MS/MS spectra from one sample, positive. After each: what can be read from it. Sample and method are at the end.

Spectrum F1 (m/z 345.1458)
strong (>30%): 136.076 [C8H10NO+]
medium (5-30%): 72.081 [C4H10N+] 119.049 [C8H7O+] 132.045 [C8H6NO+] 137.079 302.125
weak (<5%): 84.081 [C5H10N+] 86.097 [C5H12N+] 91.054 [C7H7+] 107.049 250.144 259.119 267.170 301.085
Result: [M+H]+ of C18H20N2O5; a weak lead is Tyr-Tyr, NC(Cc1ccc(O)cc1)C(=O)NC(Cc1ccc(O)cc1)C(=O)O or something close to it. Class: Carboxylic acids and derivatives. This scan alone may not settle the call. Eluted at 1.0 min.
Ranked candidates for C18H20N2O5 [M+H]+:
Tyr-Tyr, NC(Cc1ccc(O)cc1)C(=O)NC(Cc1ccc(O)cc1)C(=O)O (53%)
none of these (47%)

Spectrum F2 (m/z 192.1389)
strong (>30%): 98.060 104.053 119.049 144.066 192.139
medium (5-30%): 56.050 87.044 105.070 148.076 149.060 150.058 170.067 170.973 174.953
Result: Likely formula C12H17NO ([M+H]+, ion C12H18NO+). Eluted at 1.2 min.

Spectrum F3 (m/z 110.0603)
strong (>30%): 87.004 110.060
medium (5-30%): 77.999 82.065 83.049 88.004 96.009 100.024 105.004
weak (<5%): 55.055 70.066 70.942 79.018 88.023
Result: Ion formula C6H8NO+; adduct and structure open. This scan alone may not settle the call. Eluted at 1.1 min.

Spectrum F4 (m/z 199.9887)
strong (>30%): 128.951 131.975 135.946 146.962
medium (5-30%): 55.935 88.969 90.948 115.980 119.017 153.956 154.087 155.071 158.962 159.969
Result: Reads as inorganic or metal-containing ion. Eluted at 1.1 min.

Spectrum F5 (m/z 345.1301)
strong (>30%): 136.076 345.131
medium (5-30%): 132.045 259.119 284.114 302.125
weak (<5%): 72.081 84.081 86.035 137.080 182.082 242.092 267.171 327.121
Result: Neutral losses: HNCO to 302.125. Low-mass fragments fit 136.076 C8H10NO+, 84.081 C5H10N+, 72.081 C4H10N+. Tentative formulas, best first: C15H25N2O3S2+ 0.16. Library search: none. Eluted at 1.0 min.

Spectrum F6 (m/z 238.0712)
strong (>30%): 114.055 [C5H8NO2+] 120.081 [C8H10N+] 142.050 [C6H8NO3+ loss of C5H4O2] 166.087 [C9H12NO2+ loss of C2O3] 192.066 [C10H10NO3+ loss of CH2O2]
medium (5-30%): 84.045 [C4H6NO+] 84.081 87.044 [C4H7O2+] 89.060 133.086 148.076 [C9H10NO+ loss of C2H2O4] 164.071 [C9H10NO2+ loss of C2H2O3] 193.070 238.072 [C11H12NO5+ precursor]
Result: Tentatively O=C(CN1C(=O)CCC1C(=O)O)c1ccco1 (C11H11NO5, [M+H]+). Class: Carboxylic acids and derivatives. Eluted at 1.0 min.
Ranked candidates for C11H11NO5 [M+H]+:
O=C(CN1C(=O)CCC1C(=O)O)c1ccco1 (66%)
none of these (34%)

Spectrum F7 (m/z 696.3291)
strong (>30%): 97.029 [C5H5O2+] 113.060 [C6H9O2+] 143.071 [C7H11O3+]
medium (5-30%): 85.029 [C4H5O2+] 87.044 [C4H7O2+] 127.039 [C6H7O3+] 144.074 184.894 185.082 [C9H13O4+] 203.092 [C9H15O5+] 243.934 317.262 484.395 517.507
Result: Likely formula C27H50O19 ([M+NH4]+, ion C27H54NO19+). Eluted at 1.0 min.

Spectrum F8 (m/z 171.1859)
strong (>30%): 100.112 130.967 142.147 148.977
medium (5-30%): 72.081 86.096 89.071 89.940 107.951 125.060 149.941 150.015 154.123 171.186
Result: Ion formula C10H23N2+; adduct and structure open. This scan alone may not settle the call. Eluted at 1.1 min.

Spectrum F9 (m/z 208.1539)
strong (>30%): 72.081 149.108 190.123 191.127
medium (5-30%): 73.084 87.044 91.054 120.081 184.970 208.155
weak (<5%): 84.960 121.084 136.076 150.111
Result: Likely formula C12H18N2O ([M+H]+, ion C12H19N2O+). What was isolated is the M+1 isotope of that ion. Eluted at 1.1 min.

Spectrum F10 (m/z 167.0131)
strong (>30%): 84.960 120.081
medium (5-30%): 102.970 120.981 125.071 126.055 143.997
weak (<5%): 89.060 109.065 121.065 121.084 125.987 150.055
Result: Probably not a sample metabolite as such: calcium adduct ion, CaC5H7N2O2+. Eluted at 1.0 min.

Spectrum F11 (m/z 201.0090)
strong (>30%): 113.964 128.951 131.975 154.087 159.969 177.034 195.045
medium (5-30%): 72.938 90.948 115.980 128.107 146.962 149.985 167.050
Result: Reads as inorganic or metal-containing ion. Eluted at 1.2 min.

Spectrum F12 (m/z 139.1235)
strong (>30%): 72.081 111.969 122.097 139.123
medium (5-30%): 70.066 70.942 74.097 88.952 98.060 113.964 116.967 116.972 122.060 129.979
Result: Ion formula C8H15N2+; adduct and structure open. This scan alone may not settle the call. Eluted at 1.1 min.

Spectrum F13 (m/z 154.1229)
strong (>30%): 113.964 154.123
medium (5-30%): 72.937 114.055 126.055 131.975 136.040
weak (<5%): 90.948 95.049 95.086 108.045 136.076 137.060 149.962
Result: Tentative composition C9H16NO+. This scan alone may not settle the call. Eluted at 1.1 min.

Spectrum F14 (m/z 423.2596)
strong (>30%): 84.081 [C5H10N+] 129.103 [C6H13N2O+] 147.044 [C9H7O2+]
medium (5-30%): 72.081 [C4H10N+] 85.084 86.097 [C5H12N+] 110.072 [C5H8N3+] 112.051 [C4H6N3O+] 120.081 [C8H10N+] 136.076 [C8H10NO+] 216.087 [C9H14NO5+] 237.756 249.160 [C14H21N2O2+] 279.119
Result: Likely formula C21H34N4O5 ([M+H]+, ion C21H35N4O5+). This scan alone may not settle the call. Eluted at 1.1 min.
Ranked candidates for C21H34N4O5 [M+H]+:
Lys-Leu-Tyr, CC(C)CC(NC(=O)C(N)CCCCN)C(=O)NC(Cc1ccc(O)cc1)C(=O)O (18%)
Lys-Ile-Tyr, CCC(C)C(NC(=O)C(N)CCCCN)C(=O)NC(Cc1ccc(O)cc1)C(=O)O (9%)
Leu-Lys-Tyr, CC(C)CC(N)C(=O)NC(CCCCN)C(=O)NC(Cc1ccc(O)cc1)C(=O)O (8%)
none of these (65%)

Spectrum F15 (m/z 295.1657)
strong (>30%): 86.097 [C5H12N+] 120.081 [C8H10N+]
medium (5-30%): 84.045 [C4H6NO+] 84.081 [C5H10N+] 87.100 166.087 [C9H12NO2+] 182.082 [C9H12NO3+] 231.113 [C13H15N2O2+ loss of C2H8O2] 277.119
weak (<5%): 69.070 [C5H9+] 121.084 164.094 165.055 177.103 [C10H13N2O+]
Result: [M+H]+ of C15H22N2O4; a weak lead is H-Leu-Tyr-OH, CC(C)CC(N)C(=O)NC(Cc1ccc(O)cc1)C(=O)O or something close to it. Class: Carboxylic acids and derivatives. Eluted at 1.1 min.
Ranked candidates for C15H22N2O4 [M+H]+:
H-Leu-Tyr-OH, CC(C)CC(N)C(=O)NC(Cc1ccc(O)cc1)C(=O)O (54%)
Ile-Tyr, CCC(C)C(N)C(=O)NC(Cc1ccc(O)cc1)C(=O)O (11%)
none of these (35%)

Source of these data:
Species: Homo sapiens
Instrument: Q Exactive
Preparation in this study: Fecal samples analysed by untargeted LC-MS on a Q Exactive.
Material: feces
Clinical group: inflammatory bowel disease
Dataset: IBD Stool Samples Metabolomics
Accession: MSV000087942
